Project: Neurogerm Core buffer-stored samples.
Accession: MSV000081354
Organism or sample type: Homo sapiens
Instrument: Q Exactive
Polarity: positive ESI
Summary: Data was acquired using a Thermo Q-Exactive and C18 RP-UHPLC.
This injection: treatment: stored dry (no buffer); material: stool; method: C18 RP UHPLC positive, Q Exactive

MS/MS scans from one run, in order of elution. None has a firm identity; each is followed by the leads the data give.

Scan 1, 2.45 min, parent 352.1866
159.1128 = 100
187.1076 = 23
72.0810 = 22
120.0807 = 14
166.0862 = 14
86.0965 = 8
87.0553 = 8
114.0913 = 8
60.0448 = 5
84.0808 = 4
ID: [M+H]+ of C17H25N3O5; a weak lead is Val-Ser-Phe, CC(C)C(N)C(=O)NC(CO)C(=O)NC(Cc1ccccc1)C(=O)O or something close to it. (p = 0.68).
Candidates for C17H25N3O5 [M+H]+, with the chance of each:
Val-Ser-Phe, CC(C)C(N)C(=O)NC(CO)C(=O)NC(Cc1ccccc1)C(=O)O: 68%
Ser-Val-Phe, CC(C)C(NC(=O)C(N)CO)C(=O)NC(Cc1ccccc1)C(=O)O: 4%
something else: 28%

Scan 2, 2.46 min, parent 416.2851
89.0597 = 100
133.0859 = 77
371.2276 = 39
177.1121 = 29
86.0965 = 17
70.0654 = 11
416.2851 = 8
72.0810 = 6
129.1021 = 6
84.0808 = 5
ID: Precursor loses C2H7N to 371.2276. C18H42NO9+; most likely C18H38O9 as [M+NH4]+. No structure assigned. (p = 0.82).
Candidates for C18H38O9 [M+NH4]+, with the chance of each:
3,6,9,12,15,18,21,24-octaoxahexacosan-1-ol, CCOCCOCCOCCOCCOCCOCCOCCOCCO: 41%
something else: 59%

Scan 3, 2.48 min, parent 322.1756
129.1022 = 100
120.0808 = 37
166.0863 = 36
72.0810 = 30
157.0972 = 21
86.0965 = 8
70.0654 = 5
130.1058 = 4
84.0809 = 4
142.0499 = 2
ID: [M+H]+ of C16H23N3O4; a weak lead is Val-Gly-Phe, CC(C)C(N)C(=O)NCC(=O)NC(Cc1ccccc1)C(=O)O or something close to it. Class: Polypeptides. (p = 0.68).
Candidates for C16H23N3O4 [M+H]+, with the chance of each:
Val-Gly-Phe, CC(C)C(N)C(=O)NCC(=O)NC(Cc1ccccc1)C(=O)O: 68%
something else: 32%

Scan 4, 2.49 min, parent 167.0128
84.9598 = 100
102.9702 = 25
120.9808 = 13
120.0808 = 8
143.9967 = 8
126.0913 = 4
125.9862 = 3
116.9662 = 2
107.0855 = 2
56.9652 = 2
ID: Likely inorganic or metal-containing ion. (p = 0.80)

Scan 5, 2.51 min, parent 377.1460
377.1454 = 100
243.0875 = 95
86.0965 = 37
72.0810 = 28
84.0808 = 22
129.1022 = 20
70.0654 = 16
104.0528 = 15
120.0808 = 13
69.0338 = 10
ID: [M+H]+ of C17H20N4O6, probably Riboflavin, Cc1cc2nc3c(=O)[nH]c(=O)nc-3n(CC(O)C(O)C(O)CO)c2cc1C. Class: Pteridines and derivatives. (p = 0.79).
Candidates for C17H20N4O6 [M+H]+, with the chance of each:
Riboflavin, Cc1cc2nc3c(=O)[nH]c(=O)nc-3n(CC(O)C(O)C(O)CO)c2cc1C: 79%
Cc1cc2nc3[nH]c(=O)n(CC(O)C(O)C(O)CO)c(=O)c3nc2cc1C: 4%
something else: 17%

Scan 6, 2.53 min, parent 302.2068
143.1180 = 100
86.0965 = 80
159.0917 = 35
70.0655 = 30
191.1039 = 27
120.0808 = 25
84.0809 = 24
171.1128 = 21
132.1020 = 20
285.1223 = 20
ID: C14H28N3O4+; most likely C14H27N3O4 as [M+H]+. No structure assigned. (p = 0.87)

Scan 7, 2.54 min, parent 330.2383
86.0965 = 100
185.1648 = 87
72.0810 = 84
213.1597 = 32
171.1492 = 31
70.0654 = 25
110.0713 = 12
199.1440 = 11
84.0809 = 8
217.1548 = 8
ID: [M+H]+ of C16H31N3O4; a weak lead is Val-Val-Ile, CCC(C)C(NC(=O)C(NC(=O)C(N)C(C)C)C(C)C)C(=O)O or something close to it. Class: Polypeptides. (p = 0.52).
Candidates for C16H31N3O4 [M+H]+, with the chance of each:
Val-Val-Ile, CCC(C)C(NC(=O)C(NC(=O)C(N)C(C)C)C(C)C)C(=O)O: 21%
Val-Ile-Val, CCC(C)C(NC(=O)C(N)C(C)C)C(=O)NC(C(=O)O)C(C)C: 13%
something else: 66%

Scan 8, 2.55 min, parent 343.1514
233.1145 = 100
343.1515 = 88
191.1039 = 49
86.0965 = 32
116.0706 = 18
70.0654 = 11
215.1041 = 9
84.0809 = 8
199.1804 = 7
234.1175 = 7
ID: C16H19N6O3+; most likely C16H18N6O3 as [M+H]+. No structure assigned. This scan alone may not settle the call. (p = 0.76).
Candidates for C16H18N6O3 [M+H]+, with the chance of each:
CC(=O)Nc1nc(NC2CC2)c2ncn(C3C=CC(C(=O)O)C3)c2n1 (in silico): 13%
something else: 87%

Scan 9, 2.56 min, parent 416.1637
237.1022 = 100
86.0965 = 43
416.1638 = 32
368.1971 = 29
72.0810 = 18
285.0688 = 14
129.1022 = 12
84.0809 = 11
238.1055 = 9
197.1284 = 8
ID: [M+H]+ of C21H25N3O4S; a weak lead is O=S1c2cc(O)ccc2N=C(N2CCN(CCOCCO)CC2)c2ccccc21 or something close to it. Class: Benzothiazepines. (p = 0.51).
Candidates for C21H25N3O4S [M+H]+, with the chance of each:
O=S1c2cc(O)ccc2N=C(N2CCN(CCOCCO)CC2)c2ccccc21: 29%
O=S1c2ccccc2N=C(N2CCN(CCOCCO)CC2)c2cc(O)ccc21 (in silico): 8%
something else: 63%

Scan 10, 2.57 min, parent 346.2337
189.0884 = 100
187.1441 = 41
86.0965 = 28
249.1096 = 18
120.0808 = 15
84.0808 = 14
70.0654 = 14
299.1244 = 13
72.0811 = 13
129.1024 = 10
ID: Best ion formula, uncertain: C16H32N3O5+.

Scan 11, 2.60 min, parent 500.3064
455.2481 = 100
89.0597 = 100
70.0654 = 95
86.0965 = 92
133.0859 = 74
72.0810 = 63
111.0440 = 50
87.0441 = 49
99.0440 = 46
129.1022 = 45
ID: Precursor loses C2H7N to 455.2481. Low-mass fragments fit 133.0859 C6H13O3+, 89.0597 C4H9O2+, 86.0965 C5H12N+, 72.0810 C4H10N+, 70.0654 C4H8N+. Possible markers: 133.0859 (polyethylene glycol unit), 89.0597 (polyethylene glycol unit), 86.0965 (leucine or isoleucine immonium). No confident formula. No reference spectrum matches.

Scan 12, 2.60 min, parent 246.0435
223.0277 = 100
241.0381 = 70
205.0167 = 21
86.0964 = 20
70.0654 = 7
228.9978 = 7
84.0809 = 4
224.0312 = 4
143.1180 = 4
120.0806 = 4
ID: Low-mass fragments fit 70.0654 C4H8N+. No confident formula. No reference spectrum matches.

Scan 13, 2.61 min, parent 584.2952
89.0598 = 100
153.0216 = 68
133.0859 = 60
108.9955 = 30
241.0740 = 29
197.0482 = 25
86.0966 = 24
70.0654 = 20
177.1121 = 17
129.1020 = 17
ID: Low-mass fragments fit 133.0859 C6H13O3+, 129.1020 C6H13N2O+, 89.0598 C4H9O2+, 86.0966 C5H12N+, 70.0654 C4H8N+. Possible markers: 133.0859 (polyethylene glycol unit), 89.0598 (polyethylene glycol unit), 86.0966 (leucine or isoleucine immonium). No confident formula. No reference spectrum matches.

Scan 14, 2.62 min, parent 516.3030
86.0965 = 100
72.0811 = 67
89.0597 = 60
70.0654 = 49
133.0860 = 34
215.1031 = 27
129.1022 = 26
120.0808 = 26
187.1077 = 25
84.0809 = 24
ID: Low-mass fragments fit 133.0860 C6H13O3+, 89.0597 C4H9O2+, 86.0965 C5H12N+, 72.0811 C4H10N+, 70.0654 C4H8N+. Possible markers: 133.0860 (polyethylene glycol unit), 89.0597 (polyethylene glycol unit), 86.0965 (leucine or isoleucine immonium). Tentative formulas, best first: C23H42N5O8+ (score 0.45, explains 100%). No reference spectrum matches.

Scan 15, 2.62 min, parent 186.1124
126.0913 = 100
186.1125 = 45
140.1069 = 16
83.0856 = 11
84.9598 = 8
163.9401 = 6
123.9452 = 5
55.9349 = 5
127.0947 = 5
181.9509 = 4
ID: Precursor loses CH2O2 to 140.1069, C2H4O2 to 126.0913. C9H16NO3+; most likely C9H15NO3 as [M+H]+. No structure assigned. (p = 0.89)
